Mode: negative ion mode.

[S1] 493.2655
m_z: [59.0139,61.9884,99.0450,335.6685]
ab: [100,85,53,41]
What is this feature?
Tentative composition C23H41O11-. Another ion of the same compound would help confirm this. Estimated probability 0.54. The spectrum may be mixed. Retention time: 1143 s. Energy setting: 30.

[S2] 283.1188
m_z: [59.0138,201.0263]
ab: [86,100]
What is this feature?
The ion is C14H19O6-. A better scan would help confirm this. The spectrum may be mixed. Retention time: 1145 s. Energy setting: 30.

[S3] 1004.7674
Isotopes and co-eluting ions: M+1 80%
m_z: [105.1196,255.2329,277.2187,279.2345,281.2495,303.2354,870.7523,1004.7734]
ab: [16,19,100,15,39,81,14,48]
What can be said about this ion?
Peaks explained: 281.2495 C18H33O2-, 255.2329 C16H31O2-. Tentative composition C59H107NO9P-. Estimated probability 0.54. Retention time: 1146 s. Energy setting: 30.
Possible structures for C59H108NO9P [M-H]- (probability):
CCC=CCC=CCC=CCCCCCCCC(=O)OCC(COP(=O)(O)OCCNC(=O)CCCCCCCCCCCCCCCCC)OC(=O)CCCCC=CCCCCCCCCCCC (0.13)
something else (0.87)

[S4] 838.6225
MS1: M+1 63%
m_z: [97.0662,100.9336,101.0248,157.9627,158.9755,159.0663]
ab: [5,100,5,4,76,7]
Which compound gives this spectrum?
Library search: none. No formula scored well. Retention time: 1150 s. Energy setting: 30.

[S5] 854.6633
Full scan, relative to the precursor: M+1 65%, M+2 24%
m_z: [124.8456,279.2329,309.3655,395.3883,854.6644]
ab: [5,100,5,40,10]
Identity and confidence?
Likely the lipid PE 44:2 (C49H94NO8P, [M-H]-). Estimated probability 0.88. Retention time: 1154 s. Energy setting: 30.

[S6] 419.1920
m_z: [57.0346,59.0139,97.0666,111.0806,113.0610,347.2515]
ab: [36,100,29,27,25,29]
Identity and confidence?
Tentative composition C19H31O10-. A better scan would help confirm this. Estimated probability 0.76. The spectrum may be mixed. Retention time: 1155 s. Energy setting: 30.

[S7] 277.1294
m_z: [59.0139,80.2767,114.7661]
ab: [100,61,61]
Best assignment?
The ion is C12H21O7-. Another ion of the same compound would help confirm this. The spectrum may be mixed. Retention time: 1155 s. Energy setting: 30.

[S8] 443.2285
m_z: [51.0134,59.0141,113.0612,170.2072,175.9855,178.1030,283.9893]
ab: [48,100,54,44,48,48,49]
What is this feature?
The ion is C22H35O9-. Another ion of the same compound would help confirm this. Some main peaks are unassigned, so the spectrum may be mixed. The spectrum may be mixed. Retention time: 1155 s. Energy setting: 30.

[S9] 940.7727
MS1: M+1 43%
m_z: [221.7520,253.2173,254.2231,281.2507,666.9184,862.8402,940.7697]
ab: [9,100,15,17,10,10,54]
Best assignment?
A weak lead: PE 50:1, C55H108NO8P, [M-H]-. Estimated probability 0.55. Retention time: 1156 s. Energy setting: 30.

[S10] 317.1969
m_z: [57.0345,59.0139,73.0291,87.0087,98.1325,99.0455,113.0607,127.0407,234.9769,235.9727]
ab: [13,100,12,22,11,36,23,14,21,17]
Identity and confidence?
Tentative composition C16H29O6-. Estimated probability 0.61. The spectrum may be mixed. Retention time: 1156 s. Energy setting: 30.

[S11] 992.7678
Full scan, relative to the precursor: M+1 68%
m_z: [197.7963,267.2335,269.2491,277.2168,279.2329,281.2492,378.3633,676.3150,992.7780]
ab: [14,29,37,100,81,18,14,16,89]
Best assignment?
Likely formula C58H108NO9P ([M-H]-, ion C58H107NO9P-). A better scan would help confirm this. Estimated probability 0.80. Retention time: 1156 s. Energy setting: 30.
Possible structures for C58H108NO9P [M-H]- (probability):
CCCCCC=CCC=CCC=CCCCCCCC(=O)OC(COC(=O)CCCCCCCCCCCCCCCC)COP(=O)(O)OCCNC(=O)CCCCCCCCCCCCCCC (0.10)
CCC=CCC=CCC=CCCCCCCCC(=O)NCCOP(=O)(O)OCC(COC(=O)CCCCCCCCCCCCCCCC)OC(=O)CCCCCCCCCCCCCCCCC (0.06)
CCCCCC=CCC=CCC=CCCCCCCC(=O)OCC(COP(=O)(O)OCCNC(=O)CCCCCCCCCCCCCCC)OC(=O)CCCCCCCCCCCCCCCC (0.05)
something else (0.79)

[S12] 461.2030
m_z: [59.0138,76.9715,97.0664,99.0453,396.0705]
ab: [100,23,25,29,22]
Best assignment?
Tentative composition C21H33O11-. A better scan would help confirm this. Estimated probability 0.71. The spectrum may be mixed. Retention time: 1158 s. Energy setting: 30.

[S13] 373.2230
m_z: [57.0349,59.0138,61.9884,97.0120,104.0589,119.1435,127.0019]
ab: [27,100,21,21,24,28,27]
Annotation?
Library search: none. No formula scored well. The spectrum may be mixed. Retention time: 1161 s. Energy setting: 30.

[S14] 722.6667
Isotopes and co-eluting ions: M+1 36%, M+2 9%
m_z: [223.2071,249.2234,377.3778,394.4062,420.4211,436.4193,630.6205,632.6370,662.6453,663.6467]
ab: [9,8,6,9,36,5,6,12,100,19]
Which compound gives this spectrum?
Likely formula C43H85NO3 ([M+CH3COO]-, ion C45H88NO5-). Estimated probability 0.98. Retention time: 1163 s. Energy setting: 30.

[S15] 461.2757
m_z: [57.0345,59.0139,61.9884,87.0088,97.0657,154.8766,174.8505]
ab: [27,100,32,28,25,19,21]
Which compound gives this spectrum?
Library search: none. No formula scored well. The spectrum may be mixed. Retention time: 1164 s. Energy setting: 30.

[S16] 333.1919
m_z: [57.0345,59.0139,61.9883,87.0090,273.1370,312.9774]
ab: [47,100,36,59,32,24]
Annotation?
Tentative composition C16H29O7-. A better scan would help confirm this. Estimated probability 0.89. The spectrum may be mixed. Retention time: 1166 s. Energy setting: 30.

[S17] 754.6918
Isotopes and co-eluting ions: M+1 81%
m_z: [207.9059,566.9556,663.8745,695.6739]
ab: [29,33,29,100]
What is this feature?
The ion is C46H92NO6-. A better scan would help confirm this. Retention time: 1169 s. Energy setting: 30.

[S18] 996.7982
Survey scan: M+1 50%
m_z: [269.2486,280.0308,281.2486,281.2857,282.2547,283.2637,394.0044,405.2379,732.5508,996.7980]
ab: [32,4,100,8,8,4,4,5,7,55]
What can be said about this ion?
Assigned ions: 281.2857 C19H37O-, 281.2486 C18H33O2-, 269.2486 C17H33O2-. Likely formula C58H112NO9P ([M-H]-, ion C58H111NO9P-). Likely class: Glycerophospholipids. Estimated probability 0.77. Retention time: 1170 s. Energy setting: 30.
Possible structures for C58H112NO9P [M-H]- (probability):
CCCCCCC=CCCCCCCCCCC(=O)OCC(COP(=O)(O)OCCNC(=O)CCCCCCCCCCCCCCCCC)OC(=O)CCCCCCCCCCCCCCCC (0.22)
CCCCCCCCC=CCCCCCCCC(=O)OC(COC(=O)CCCCCCCCCCCCCCCC)COP(=O)(O)OCCNC(=O)CCCCCCCCCCCCCCCCC (0.17)
something else (0.61)

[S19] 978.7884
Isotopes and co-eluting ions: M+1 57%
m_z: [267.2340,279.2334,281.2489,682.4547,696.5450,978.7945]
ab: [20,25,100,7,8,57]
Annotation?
Assigned ions: 281.2489 C18H33O2-, 279.2334 C18H31O2-. Likely formula C58H110NO8P ([M-H]-, ion C58H109NO8P-). Estimated probability 0.97. Retention time: 1170 s. Energy setting: 30.
Possible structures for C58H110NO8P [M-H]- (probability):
CCCCCCCCC=CCCCCCCCC(=O)NCCOP(=O)(O)OCC(COC=CCCCCCCCCCCCCC(C)C)OC(=O)CCCCC=CCCCCCCCCCCC (0.19)
CCCCCCCCC=CCCCCCCC=COCC(COP(=O)(O)OCCNC(=O)CCCCCCCC=CCCCCCCCC)OC(=O)CCCCCCCCCCCCCCCC (0.04)
something else (0.77)

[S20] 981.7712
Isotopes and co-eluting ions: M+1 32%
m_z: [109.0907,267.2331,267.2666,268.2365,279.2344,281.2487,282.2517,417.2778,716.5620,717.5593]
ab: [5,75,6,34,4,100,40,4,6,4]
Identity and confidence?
Likely formula C57H108NO9P ([M-H]-, ion C57H107NO9P-). What was isolated is the M+1 isotope of that ion. Estimated probability 0.71. Retention time: 1173 s. Energy setting: 30.

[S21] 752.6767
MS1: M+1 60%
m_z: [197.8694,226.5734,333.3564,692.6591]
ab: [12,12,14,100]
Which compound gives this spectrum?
The ion is C46H90NO6-. Retention time: 1174 s. Energy setting: 30.

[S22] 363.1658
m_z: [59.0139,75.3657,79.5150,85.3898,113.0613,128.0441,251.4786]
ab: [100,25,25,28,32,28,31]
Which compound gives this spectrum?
Fragment formulas: 113.0613 C6H9O2-, 59.0139 C2H3O2-. Tentative composition C16H27O9-. Some main peaks are unassigned, so the spectrum may be mixed. The spectrum may be mixed. Retention time: 1174 s. Energy setting: 30.

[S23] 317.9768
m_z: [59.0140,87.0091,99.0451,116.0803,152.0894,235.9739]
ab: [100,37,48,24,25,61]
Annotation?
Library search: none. No formula scored well. The spectrum may be mixed. Retention time: 1175 s. Energy setting: 30.

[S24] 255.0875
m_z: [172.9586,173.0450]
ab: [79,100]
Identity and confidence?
The ion is C12H15O6-. A better scan would help confirm this. Estimated probability 0.95. The spectrum may be mixed. Retention time: 1176 s. Energy setting: 30.

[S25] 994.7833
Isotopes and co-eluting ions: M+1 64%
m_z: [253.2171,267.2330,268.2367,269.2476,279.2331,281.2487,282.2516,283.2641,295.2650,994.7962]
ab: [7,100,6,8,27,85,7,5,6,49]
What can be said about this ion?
Peaks explained: 295.2650 C19H35O2-, 283.2641 C18H35O2-, 281.2487 C18H33O2-, 279.2331 C18H31O2-, 267.2330 C17H31O2-, 253.2171 C16H29O2-. Tentative composition C58H109NO9P-. Estimated probability 0.64. Retention time: 1181 s. Energy setting: 30.
Possible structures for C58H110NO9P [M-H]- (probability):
CCCCCCCC=CCCCCCCCC(=O)OCC(COP(=O)(O)OCCNC(=O)CCCCCCCCCCCCCCCCC)OC(=O)CCCCCCCC=CCCCCCCCC (in silico) (0.11)
CCCCCCCC=CCCCCCCCC(=O)OC(COC(=O)CCCCCCCC=CCCCCCCCC)COP(=O)(O)OCCNC(=O)CCCCCCCCCCCCCCCCC (in silico) (0.04)
something else (0.85)

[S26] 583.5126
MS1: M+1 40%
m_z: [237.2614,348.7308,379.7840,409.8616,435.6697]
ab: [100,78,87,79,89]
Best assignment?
Likely inorganic or metal-containing ion. Estimated probability 0.65. Retention time: 1182 s. Energy setting: 30.

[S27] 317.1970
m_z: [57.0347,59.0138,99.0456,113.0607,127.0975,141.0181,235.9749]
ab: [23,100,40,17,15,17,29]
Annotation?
Tentative composition C16H29O6-. Estimated probability 0.61. The spectrum may be mixed. Retention time: 1182 s. Energy setting: 30.

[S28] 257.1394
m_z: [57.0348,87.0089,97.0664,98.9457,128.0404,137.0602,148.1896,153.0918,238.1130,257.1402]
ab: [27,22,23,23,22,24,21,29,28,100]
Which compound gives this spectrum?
The ion is C13H21O5-. A better scan would help confirm this. Estimated probability 0.95. The spectrum may be mixed. Retention time: 1183 s. Energy setting: 30.

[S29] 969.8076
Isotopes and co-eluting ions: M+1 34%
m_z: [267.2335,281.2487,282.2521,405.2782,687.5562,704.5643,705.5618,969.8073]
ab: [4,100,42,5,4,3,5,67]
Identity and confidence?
A weak lead: PE 52:1, C57H112NO8P, [M-H]-. What was isolated is the M+1 isotope of that ion. Estimated probability 0.67. Retention time: 1185 s. Energy setting: 30.

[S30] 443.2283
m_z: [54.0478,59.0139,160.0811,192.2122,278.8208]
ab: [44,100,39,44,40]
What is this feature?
Tentative composition C22H35O9-. Another ion of the same compound would help confirm this. Estimated probability 0.90. The spectrum may be mixed. Retention time: 1185 s. Energy setting: 30.

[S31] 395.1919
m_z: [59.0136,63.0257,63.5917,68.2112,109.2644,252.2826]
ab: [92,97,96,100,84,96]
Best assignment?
Tentative composition C17H31O10-. Another ion of the same compound would help confirm this. Some main peaks are unassigned, so the spectrum may be mixed. The spectrum may be mixed. Retention time: 1185 s. Energy setting: 30.

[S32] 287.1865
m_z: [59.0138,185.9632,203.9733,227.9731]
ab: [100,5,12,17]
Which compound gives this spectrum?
Tentative composition C15H27O5-. Another ion of the same compound would help confirm this. Estimated probability 0.72. The spectrum may be mixed. Retention time: 1188 s. Energy setting: 30.

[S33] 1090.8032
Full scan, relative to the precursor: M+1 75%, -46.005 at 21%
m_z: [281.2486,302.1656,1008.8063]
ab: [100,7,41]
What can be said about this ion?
Tentative composition C61H114NNaO11P-. Another ion of the same compound would help confirm this. Estimated probability 0.69. Retention time: 1190 s. Energy setting: 30.

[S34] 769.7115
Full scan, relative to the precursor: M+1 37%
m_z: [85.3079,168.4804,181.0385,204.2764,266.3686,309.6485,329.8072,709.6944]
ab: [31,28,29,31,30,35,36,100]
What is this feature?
The ion is C47H94NO6-. What was isolated is the M+1 isotope of that ion. Retention time: 1191 s. Energy setting: 30.

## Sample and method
Source: Caenorhabditis elegans
MS platform: Thermo Orbitrap ID-X Tribrid
Study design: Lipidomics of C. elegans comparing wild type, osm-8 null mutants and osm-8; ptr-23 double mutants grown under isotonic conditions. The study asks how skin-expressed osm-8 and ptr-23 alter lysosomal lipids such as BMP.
Sample: material: whole worms (day 1 adults); method: negative mode lipidomics, C18; medium: NGM plates with OP50, 51 mM NaCl; genotype: osm-8(dr170) mutant; time: day 1 adult
Data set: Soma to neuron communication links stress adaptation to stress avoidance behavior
